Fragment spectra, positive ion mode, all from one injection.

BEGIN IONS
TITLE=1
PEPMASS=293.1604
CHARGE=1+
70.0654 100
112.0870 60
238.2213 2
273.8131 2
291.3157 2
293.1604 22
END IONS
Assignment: Tentative formulas, best first: C14H21N4O3+, score 0.67. The first would be C14H20N4O3 as [M+H]+. If C14H21N4O3+: fragments: 112.0870 C5H10N3+, 70.0654 C4H8N+. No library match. It comes off at 0.9 min.

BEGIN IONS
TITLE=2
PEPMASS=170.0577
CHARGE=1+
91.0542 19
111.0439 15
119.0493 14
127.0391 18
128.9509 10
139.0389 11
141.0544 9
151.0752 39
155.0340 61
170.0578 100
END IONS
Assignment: Low-mass fragments fit 155.0340 C7H7O4+, 141.0544 C7H9O3+, 139.0389 C7H7O3+, 127.0391 C6H7O3+, 111.0439 C6H7O2+, 91.0542 C7H7+. No confident formula. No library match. It comes off at 0.9 min.

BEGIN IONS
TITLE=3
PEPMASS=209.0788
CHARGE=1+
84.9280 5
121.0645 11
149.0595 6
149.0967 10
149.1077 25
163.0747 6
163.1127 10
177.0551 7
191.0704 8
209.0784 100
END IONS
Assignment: Losses from the precursor: CH2O2 to 163.0747. Low-mass fragments fit 121.0645 C8H9O+. No confident formula. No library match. It comes off at 0.9 min.

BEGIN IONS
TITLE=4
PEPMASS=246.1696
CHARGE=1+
69.0702 13 C5H9+
99.0440 20 C5H7O2+
115.0754 15 C6H11O2+
127.0754 6 C7H11O2+
187.0964 100 C9H15O4+ (loss of C3H9N)
188.0998 5
200.0674 4
217.0749 7
218.0780 4
246.1698 38 precursor
END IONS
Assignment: Likely formula C12H24NO4 ([M]+, ion C12H24NO4+). Likely class: Organonitrogen compounds. It comes off at 0.9 min.

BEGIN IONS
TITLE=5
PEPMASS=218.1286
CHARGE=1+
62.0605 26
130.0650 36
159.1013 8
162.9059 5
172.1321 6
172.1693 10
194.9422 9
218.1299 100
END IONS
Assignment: Low-mass fragments fit 130.0650 C9H8N+, 62.0605 C2H8NO+. Tentative formulas, best first: C12H16N3O+, score 0.25. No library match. It comes off at 1.0 min.

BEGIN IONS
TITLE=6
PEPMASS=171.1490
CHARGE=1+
71.0494 12 C4H7O+
72.0447 48 C3H6NO+ (loss of C6H13N)
83.0856 12 C6H11+ (loss of C3H8N2O)
89.0710 100 C3H9N2O+ (loss of C6H10)
111.0438 38
130.9660 12
139.0390 29
148.9768 48
155.0574 14
171.1490 93 precursor
END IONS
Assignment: Tentatively 3-Cyclohexyl-1,1-dimethylurea, CN(C)C(=O)NC1CCCCC1 (C9H18N2O, [M+H]+). It comes off at 1.0 min.
Ranked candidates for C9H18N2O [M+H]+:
3-Cyclohexyl-1,1-dimethylurea, CN(C)C(=O)NC1CCCCC1 (0.58)
N,N,4,4,6-pentamethyl-5,6-dihydro-1,3-oxazin-2-amine, CC1CC(C)(C)N=C(N(C)C)O1 (0.03)
other (0.39)

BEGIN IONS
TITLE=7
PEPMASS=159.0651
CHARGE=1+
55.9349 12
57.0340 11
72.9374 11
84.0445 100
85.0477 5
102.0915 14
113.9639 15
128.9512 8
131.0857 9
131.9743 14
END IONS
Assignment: Tentative composition C7H11O4+. Much of the strong signal is not assigned to this ion. It comes off at 1.0 min.

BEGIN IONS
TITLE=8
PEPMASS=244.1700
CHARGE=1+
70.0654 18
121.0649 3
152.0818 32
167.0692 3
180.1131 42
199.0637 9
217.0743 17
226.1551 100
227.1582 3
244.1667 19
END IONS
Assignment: Low-mass fragments fit 70.0654 C4H8N+. No confident formula. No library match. It comes off at 1.0 min.

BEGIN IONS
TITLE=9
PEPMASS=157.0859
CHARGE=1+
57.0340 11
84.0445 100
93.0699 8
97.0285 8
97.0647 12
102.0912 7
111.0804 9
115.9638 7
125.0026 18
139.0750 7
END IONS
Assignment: Tentative composition C8H13O3+. Much of the strong signal is not assigned to this ion. It comes off at 1.0 min.

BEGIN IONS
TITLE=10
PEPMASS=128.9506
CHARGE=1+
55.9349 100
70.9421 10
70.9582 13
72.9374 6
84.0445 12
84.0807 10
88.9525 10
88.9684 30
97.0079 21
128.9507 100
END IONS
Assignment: Likely inorganic or metal-containing ion. It comes off at 1.1 min.

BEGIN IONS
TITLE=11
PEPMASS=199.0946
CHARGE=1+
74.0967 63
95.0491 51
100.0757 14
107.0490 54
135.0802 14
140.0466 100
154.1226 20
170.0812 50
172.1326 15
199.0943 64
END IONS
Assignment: Low-mass fragments fit 170.0812 C8H12NO3+, 135.0802 C9H11O+, 107.0490 C7H7O+, 95.0491 C6H7O+. No confident formula. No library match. It comes off at 1.1 min.

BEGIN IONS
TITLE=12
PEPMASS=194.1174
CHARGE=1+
58.0656 14 C3H8N+
105.0695 3 C8H9+ (loss of C3H7NO2)
107.0488 3 C7H7O+ (loss of C4H9NO)
121.0649 3 C8H9O+ (loss of C3H7NO)
123.0797 2
135.0440 60 C8H7O2+ (loss of C3H9N)
135.0800 5 C9H11O+ (loss of C2H5NO)
149.0599 3 C9H9O2+ (loss of C2H7N)
177.0540 2
194.1170 100 precursor
END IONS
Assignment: Likely formula C11H16NO2 ([M]+, ion C11H16NO2+). It comes off at 1.1 min.
Ranked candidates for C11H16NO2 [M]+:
(4-carboxyphenyl)methyl-trimethylazanium, C[N+](C)(C)Cc1ccc(C(=O)O)cc1 (0.52)
(3-carboxyphenyl)methyl-trimethylazanium, C[N+](C)(C)Cc1cccc(C(=O)O)c1 (0.06)
other (0.42)

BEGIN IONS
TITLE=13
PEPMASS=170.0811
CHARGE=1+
74.0603 25 C3H8NO+ (loss of C5H4O2)
89.0709 19
110.0603 17 C6H8NO+ (loss of C2H4O2)
111.0440 20 C6H7O2+ (loss of C2H5NO)
128.9507 28
138.0548 21 C7H8NO2+ (loss of CH4O)
146.9615 29
155.0338 17
155.0577 54 C7H9NO3+•
170.0812 100 precursor
END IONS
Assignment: Likely formula C8H11NO3 ([M+H]+, ion C8H12NO3+). It comes off at 1.1 min.

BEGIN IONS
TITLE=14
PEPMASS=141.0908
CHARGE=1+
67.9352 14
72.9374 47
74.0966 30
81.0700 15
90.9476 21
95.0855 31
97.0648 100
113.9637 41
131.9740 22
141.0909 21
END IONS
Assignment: Ion formula C8H13O2+; adduct and structure open. It comes off at 1.1 min.

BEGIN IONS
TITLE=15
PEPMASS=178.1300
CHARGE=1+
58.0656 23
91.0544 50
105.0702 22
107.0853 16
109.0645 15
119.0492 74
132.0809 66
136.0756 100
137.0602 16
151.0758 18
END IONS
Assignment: Low-mass fragments fit 58.0656 C3H8N+. No confident formula. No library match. It comes off at 1.1 min.

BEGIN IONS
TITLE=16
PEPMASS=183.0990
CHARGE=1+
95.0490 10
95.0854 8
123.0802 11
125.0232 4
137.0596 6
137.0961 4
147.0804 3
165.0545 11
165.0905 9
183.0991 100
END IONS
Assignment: Tentative composition C6H11N6O+. It comes off at 1.1 min.

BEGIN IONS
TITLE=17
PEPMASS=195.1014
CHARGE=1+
58.0655 20
93.0700 14 C7H9+
105.0699 15 C8H9+ (loss of C3H6O3)
107.0857 51 C8H11+ (loss of C3H4O3)
131.0855 28 C10H11+ (loss of CH2O2 + H2O)
135.0440 75 C8H7O2+ (loss of C3H8O)
135.0802 32 C9H11O+ (loss of C2H4O2)
149.0962 45 C10H13O+ (loss of CH2O2)
177.0908 36 C11H13O2+ (loss of H2O)
195.1022 100 precursor
END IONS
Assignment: Likely formula C11H14O3 ([M+H]+, ion C11H15O3+). It comes off at 1.2 min.
Ranked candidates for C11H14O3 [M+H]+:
Galiellalactone, CC1C=C2C(=O)OC3CCC(C1)C23O (0.19)
Dehydrololiolide, (R)-, CC1(C)CC(=O)CC2(C)OC(=O)C=C12 (0.06)
4a,5-dimethyl-4,5,6,7-tetrahydroisochromene-1,3-dione, CC1CCC=C2C(=O)OC(=O)CC21C (0.04)
8-methyl-2-oxatricyclo[6.3.0.01,5]undecane-3,9-dione, CC12CCC3CC(=O)OC31CCC2=O (0.03)
other (0.68)

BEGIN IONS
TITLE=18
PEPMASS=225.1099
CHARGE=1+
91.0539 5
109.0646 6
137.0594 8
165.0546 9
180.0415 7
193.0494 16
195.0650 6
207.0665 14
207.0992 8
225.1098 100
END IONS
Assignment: Tentative composition C10H18NaO4+. The call may need more than this one scan. It comes off at 1.2 min.

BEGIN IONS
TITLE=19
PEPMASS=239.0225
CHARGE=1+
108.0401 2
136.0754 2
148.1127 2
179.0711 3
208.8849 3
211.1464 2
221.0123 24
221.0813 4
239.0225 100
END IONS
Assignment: Losses from the precursor: H2O to 221.0123. Tentative formulas, best first: C8H7N4O3S+, score 0.18. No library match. It comes off at 1.2 min.

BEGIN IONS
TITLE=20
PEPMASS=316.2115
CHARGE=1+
85.0649 10 C5H9O+
99.0440 3
102.0913 4
115.0394 3
159.0651 25 C7H11O4+
176.0916 21 C7H14NO4+
216.1231 100 C10H18NO4+
217.1266 3
231.7505 3
316.2115 80 precursor
END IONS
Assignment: Tentatively COC(=O)CCC(=O)OCCN1C(C)(C)CC(O)CC1(C)C (C16H29NO5, [M+H]+). It comes off at 1.2 min.
Ranked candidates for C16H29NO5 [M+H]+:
COC(=O)CCC(=O)OCCN1C(C)(C)CC(O)CC1(C)C (0.65)
C=C(CC(=O)OC)OOCCN1C(C)(C)CC(O)CC1(C)C (0.06)
COC(=O)CCC(=O)OCCN1C(C)(C)CCC(O)C1(C)C (0.03)
other (0.26)

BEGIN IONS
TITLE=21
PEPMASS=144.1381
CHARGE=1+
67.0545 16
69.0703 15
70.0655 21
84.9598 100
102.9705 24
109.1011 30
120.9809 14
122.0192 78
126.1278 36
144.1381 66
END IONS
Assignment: Likely formula C8H17NO ([M+H]+, ion C8H18NO+). It comes off at 1.3 min.

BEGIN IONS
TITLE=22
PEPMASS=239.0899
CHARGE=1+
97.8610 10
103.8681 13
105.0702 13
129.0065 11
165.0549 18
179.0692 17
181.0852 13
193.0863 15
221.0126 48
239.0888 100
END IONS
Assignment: Losses from the precursor: C2H4O2 to 179.0692. Low-mass fragments fit 105.0702 C8H9+. No confident formula. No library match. It comes off at 1.3 min.

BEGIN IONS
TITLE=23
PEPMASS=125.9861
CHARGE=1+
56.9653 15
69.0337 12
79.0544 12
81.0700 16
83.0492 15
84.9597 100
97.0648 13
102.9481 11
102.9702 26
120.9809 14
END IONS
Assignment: Likely inorganic or metal-containing ion. A better scan would help confirm this. It comes off at 1.3 min.

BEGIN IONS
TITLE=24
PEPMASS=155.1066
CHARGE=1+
72.9373 67
90.9476 24
95.0854 31 C7H11+ (loss of C2H4O2)
97.0648 58 C6H9O+ (loss of C3H6O)
99.0440 61 C5H7O2+ (loss of C4H8)
111.0441 31 C6H7O2+ (loss of C3H8)
113.9637 100
131.9743 52
140.0468 25
155.1067 54 precursor
END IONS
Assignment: Likely formula C9H14O2 ([M+H]+, ion C9H15O2+). It comes off at 1.3 min.

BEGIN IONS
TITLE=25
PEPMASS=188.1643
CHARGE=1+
57.0704 3
118.0650 10
129.0909 100 C7H13O2+ (loss of C3H9N)
130.0937 4
144.0806 10
146.0600 57
170.0602 5
188.1644 11 precursor
END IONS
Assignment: Likely formula C10H22NO2 ([M]+, ion C10H22NO2+). Likely class: Organonitrogen compounds. A better scan would help confirm this. It comes off at 1.3 min.
Ranked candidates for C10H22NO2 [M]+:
trimethyl-[2-(3-methylbutanoyloxy)ethyl]azanium, CC(C)CC(=O)OCC[N+](C)(C)C (0.33)
trimethyl(2-pentanoyloxyethyl)azanium, CCCCC(=O)OCC[N+](C)(C)C (0.05)
other (0.62)

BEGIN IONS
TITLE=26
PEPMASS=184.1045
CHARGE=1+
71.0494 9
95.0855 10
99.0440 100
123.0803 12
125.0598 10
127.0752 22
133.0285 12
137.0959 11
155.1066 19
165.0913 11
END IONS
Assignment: Ion formula C10H15O3+; adduct and structure open. The selected precursor is its M+1 isotope peak. It comes off at 1.3 min.

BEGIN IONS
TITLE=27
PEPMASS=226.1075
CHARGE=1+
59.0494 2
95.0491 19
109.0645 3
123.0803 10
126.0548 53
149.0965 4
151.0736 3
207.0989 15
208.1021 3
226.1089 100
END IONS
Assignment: Tentative formulas, best first: C11H16NO4+, score 0.71. If C11H16NO4+: peaks explained: 149.0965 C10H13O+, 126.0548 C6H8NO2+, 123.0803 C8H11O+, 109.0645 C7H9O+, 95.0491 C6H7O+, 59.0494 C3H7O+. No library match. It comes off at 1.4 min.

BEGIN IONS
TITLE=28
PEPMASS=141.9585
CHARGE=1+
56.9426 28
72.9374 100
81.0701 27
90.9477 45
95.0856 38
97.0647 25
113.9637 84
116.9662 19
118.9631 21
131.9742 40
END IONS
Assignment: Probably not a sample metabolite as such: iron adduct ion, FeC3H4NO2+. It comes off at 1.4 min.

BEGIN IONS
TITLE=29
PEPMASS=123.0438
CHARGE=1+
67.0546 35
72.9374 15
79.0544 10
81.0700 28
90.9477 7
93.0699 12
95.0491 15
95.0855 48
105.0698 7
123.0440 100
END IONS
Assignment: Likely formula C7H6O2 ([M+H]+, ion C7H7O2+). It comes off at 1.4 min.

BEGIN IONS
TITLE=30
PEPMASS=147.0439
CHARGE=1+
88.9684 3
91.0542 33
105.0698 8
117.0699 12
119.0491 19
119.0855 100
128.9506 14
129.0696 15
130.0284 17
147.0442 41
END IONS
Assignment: Ion formula C9H7O2+; adduct and structure open. It comes off at 1.4 min.

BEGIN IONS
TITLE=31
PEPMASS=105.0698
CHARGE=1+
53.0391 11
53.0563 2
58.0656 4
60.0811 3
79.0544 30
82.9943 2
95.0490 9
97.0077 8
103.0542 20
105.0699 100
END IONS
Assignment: Ion formula C8H9+; adduct and structure open. A better scan would help confirm this. It comes off at 1.4 min.

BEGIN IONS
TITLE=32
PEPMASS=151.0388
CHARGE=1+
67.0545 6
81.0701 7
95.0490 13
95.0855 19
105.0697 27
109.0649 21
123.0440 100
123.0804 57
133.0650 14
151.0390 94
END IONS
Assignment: Ion formula C8H7O3+; adduct and structure open. It comes off at 1.4 min.

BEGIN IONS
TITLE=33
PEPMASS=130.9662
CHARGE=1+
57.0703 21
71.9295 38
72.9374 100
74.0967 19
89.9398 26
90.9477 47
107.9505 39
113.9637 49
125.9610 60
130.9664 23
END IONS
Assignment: Likely inorganic or metal-containing ion. It comes off at 1.6 min.

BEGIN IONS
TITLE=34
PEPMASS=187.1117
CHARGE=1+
127.0390 35
129.0909 23
131.0853 9 C10H11+ (loss of C3H4O)
141.0541 8
155.0341 44
158.0727 25 C11H10O+•
159.0806 42 C11H11O+ (loss of C2H4)
159.1165 27 C12H15+ (loss of CO)
172.0885 17 C12H12O+•
187.1116 100 precursor
END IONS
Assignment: Tentative composition C13H15O+. It comes off at 1.6 min.

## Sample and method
Species: Homo sapiens
MS platform: Q Exactive
Study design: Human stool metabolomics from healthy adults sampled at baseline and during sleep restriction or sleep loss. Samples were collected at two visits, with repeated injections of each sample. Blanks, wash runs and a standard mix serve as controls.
Run details: material: stool; time: visit 1; extract: ethanol-water (9:1); treatment: sleep restriction/sleep loss; method: C18 reverse phase, positive mode, Q Exactive
Project: ONR Primary - Stool
Tags: metabolomics, GNPS, Humans, Sleep
